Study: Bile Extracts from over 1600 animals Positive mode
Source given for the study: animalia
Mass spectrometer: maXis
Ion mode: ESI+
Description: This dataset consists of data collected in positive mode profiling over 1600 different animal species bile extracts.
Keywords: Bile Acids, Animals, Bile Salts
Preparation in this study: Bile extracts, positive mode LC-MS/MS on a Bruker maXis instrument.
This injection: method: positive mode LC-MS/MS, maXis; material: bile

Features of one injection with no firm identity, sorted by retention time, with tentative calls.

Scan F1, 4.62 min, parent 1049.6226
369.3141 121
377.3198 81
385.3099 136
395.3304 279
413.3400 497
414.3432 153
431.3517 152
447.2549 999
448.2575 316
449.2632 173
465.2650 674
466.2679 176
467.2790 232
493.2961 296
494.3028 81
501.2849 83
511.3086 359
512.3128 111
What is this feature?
Ion C54H94N2NaO12S2+, likely [2M+Na]+ of C27H47NO6S; structure open. Likely class: Steroids and steroid derivatives. Another ion of the same compound would help confirm this. Estimated probability 0.81.

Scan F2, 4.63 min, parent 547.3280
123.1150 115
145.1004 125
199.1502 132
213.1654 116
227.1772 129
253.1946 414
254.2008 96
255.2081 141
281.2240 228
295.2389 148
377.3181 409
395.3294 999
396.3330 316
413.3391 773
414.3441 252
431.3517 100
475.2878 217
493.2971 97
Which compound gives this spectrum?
Ion C28H51O8S+, likely [M+H]+ of C28H50O8S; structure open. Some main peaks are unassigned, so the spectrum may be mixed.

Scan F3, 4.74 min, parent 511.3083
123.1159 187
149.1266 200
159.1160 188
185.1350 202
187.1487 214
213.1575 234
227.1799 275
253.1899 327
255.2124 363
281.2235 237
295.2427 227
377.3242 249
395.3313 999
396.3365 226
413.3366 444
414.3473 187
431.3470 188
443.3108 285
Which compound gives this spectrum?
Ion C28H47O6S+, likely [M+H-2H2O]+ of C28H50O8S; structure open. Likely class: Steroids and steroid derivatives. Estimated probability 0.76.
Peak formulas, by exact mass: 443.3108 C28H43O4+ (H4O2S lost); 395.3313 C25H47OS+ (C3O5 lost); 281.2235 C21H29+; 227.1799 C17H23+; 187.1487 C14H19+; 185.1350 C11H21S+; 159.1160 C12H15+; 123.1159 C9H15+
Possible structures for C28H50O8S [M+H-2H2O]+ (probability): 0.11 CC(CCC(C)C(C)(O)COS(=O)(=O)O)C1CCC2C3C(O)CC4CC(O)CCC4(C)C3CC(O)C12C (in silico); 0.89 other

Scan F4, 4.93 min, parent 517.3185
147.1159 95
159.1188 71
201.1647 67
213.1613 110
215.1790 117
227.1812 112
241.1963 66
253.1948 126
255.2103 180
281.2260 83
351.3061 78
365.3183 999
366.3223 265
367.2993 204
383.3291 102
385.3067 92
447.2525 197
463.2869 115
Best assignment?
Ion C27H49O7S+, likely [M+H]+ of C27H48O7S; structure open. Some main peaks are unassigned, so the spectrum may be mixed.

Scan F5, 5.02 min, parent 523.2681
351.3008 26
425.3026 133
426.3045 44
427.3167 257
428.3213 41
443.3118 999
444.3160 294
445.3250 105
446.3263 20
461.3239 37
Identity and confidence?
Ion formula probably C26H44NaO7S+. Estimated probability 0.65.
Peak formulas, by exact mass: 443.3118 C26H44NaO4+ (SO3 lost); 427.3167 C26H44NaO3+ (O4S lost); 425.3026 C26H42NaO3+ (H2O4S lost)
Possible structures for C26H44O7S [M+Na]+ (probability): 0.14 C=CC(CCC(C)C1CCC2C3C(O)CC4CC(O)CCC4(C)C3CC(O)C12C)OS(=O)(=O)O (in silico); 0.86 other

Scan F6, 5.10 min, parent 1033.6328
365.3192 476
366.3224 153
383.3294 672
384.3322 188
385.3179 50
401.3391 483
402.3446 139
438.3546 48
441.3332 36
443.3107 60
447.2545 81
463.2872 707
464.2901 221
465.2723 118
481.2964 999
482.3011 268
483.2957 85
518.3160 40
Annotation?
Ion formula probably C54H97O14S2+. Estimated probability 0.57.
Peak formulas, by exact mass: 443.3107 C28H43O4+; 401.3391 C27H45O2+; 383.3294 C27H43O+; 365.3192 C27H41+

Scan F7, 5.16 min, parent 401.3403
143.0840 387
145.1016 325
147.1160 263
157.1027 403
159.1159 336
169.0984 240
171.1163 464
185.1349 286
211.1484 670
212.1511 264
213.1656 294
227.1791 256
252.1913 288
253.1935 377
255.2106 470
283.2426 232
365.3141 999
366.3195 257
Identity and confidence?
Composition C27H45O2+; not identified further.

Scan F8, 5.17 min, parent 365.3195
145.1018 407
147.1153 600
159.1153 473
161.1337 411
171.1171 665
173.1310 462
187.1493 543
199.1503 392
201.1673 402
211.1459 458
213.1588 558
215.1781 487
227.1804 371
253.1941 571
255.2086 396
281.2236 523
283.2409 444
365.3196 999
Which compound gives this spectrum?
Ion formula probably C27H41+. Estimated probability 0.79.
Peak formulas, by exact mass: 365.3196 C27H41+ (precursor); 283.2409 C21H31+ (C6H10 lost); 281.2236 C21H29+ (C6H12 lost); 255.2086 C19H27+ (C8H14 lost); 253.1941 C19H25+ (C8H16 lost); 227.1804 C17H23+ (C10H18 lost); 215.1781 C16H23+ (C11H18 lost); 211.1459 C16H19+ (C11H22 lost); 187.1493 C14H19+ (C13H22 lost); 173.1310 C13H17+ (C14H24 lost); 171.1171 C13H15+ (C14H26 lost); 161.1337 C12H17+; 159.1153 C12H15+; 147.1153 C11H15+; 145.1018 C11H13+

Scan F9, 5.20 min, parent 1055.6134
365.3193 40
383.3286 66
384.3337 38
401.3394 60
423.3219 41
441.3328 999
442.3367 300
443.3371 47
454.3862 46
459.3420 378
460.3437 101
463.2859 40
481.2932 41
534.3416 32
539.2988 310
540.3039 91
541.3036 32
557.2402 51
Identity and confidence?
Ion formula probably C54H96NaO14S2+. Estimated probability 0.65.

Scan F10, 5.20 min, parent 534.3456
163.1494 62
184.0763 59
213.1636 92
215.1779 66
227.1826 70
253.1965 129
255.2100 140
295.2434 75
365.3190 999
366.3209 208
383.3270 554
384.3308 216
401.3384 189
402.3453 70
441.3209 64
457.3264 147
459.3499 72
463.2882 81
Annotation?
Ion formula probably C27H52NO7S+.

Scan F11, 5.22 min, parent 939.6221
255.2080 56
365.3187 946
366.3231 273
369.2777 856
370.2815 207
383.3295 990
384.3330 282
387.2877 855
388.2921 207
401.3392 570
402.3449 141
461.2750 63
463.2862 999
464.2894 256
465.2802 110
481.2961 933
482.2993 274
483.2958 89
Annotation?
Ion formula probably C52H88N2NaO11+. Another ion of the same compound would help confirm this. Estimated probability 0.73.

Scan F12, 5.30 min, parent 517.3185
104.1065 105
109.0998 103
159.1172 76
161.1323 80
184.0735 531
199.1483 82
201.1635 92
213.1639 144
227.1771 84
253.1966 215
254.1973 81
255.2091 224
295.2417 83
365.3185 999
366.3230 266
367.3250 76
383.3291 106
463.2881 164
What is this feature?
Neutral losses: 3 H2O to 463.2881. Small ions: 161.1323 C12H17+, 159.1172 C12H15+, 104.1065 C5H14NO+. No formula scored well. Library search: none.

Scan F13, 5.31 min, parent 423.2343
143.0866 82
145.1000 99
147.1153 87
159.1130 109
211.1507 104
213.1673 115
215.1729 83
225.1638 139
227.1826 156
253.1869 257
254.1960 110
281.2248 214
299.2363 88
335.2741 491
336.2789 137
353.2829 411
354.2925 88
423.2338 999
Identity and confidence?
No formula scored well. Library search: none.

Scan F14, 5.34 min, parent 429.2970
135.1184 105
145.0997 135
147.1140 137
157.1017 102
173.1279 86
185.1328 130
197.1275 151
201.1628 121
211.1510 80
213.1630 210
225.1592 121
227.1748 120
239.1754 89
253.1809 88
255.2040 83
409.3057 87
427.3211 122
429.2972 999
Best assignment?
Composition C27H41O4+; not identified further. A better scan would help confirm this.

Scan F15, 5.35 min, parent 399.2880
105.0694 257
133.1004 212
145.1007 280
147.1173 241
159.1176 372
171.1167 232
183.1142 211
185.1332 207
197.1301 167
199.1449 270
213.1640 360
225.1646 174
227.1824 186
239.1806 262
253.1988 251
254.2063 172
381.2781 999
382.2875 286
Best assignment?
Tentatively CC(CC=CCC(=O)O)C1CCC2C3C(O)CC4CC(O)CCC4(C)C3CC(O)C12C (C26H42O5, [M+H-2H2O]+). Likely class: Steroids and steroid derivatives. Estimated probability 0.63.
Peak formulas, by exact mass: 381.2781 C26H37O2+ (H2O lost); 239.1806 C18H23+ (C8H16O3 lost); 225.1646 C17H21+ (C9H18O3 lost); 213.1640 C16H21+ (C10H18O3 lost); 185.1332 C14H17+; 171.1167 C13H15+; 159.1176 C12H15+; 147.1173 C11H15+; 145.1007 C11H13+; 133.1004 C10H13+; 105.0694 C8H9+
Possible structures for C26H42O5 [M+H-2H2O]+ (probability): 0.63 CC(CC=CCC(=O)O)C1CCC2C3C(O)CC4CC(O)CCC4(C)C3CC(O)C12C; 0.06 C=CC1(O)CC2CC(O)CCC2(C)C2CC(O)C3(C)C(C(C)CCC(=O)O)CCC3C21; 0.31 other
